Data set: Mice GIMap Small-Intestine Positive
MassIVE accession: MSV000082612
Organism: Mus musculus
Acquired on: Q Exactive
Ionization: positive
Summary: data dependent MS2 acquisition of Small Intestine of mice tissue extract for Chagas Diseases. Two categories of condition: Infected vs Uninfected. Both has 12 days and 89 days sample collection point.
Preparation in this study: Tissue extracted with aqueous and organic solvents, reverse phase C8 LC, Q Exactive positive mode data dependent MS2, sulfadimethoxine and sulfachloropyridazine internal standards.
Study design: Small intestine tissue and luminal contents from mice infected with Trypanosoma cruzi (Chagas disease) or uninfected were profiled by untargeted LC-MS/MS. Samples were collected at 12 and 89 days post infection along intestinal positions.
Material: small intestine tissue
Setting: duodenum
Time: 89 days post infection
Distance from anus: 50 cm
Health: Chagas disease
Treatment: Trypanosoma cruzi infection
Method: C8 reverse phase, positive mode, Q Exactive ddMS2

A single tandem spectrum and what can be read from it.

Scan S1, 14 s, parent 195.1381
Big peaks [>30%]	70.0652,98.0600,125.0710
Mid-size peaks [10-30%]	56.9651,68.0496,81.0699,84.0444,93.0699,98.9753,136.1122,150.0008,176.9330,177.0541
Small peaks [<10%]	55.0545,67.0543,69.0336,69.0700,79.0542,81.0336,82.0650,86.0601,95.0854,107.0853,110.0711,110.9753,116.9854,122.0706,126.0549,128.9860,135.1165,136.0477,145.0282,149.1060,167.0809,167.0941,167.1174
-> Small ions: 136.1122 C9H14N+, 135.1165 C10H15+, 125.0710 C6H9N2O+, 107.0853 C8H11+, 95.0854 C7H11+, 93.0699 C7H9+, 81.0699 C6H9+, 81.0336 C5H5O+, 79.0542 C6H7+, 69.0700 C5H9+, 69.0336 C4H5O+, 67.0543 C5H7+, 55.0545 C4H7+. No formula scored well. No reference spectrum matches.
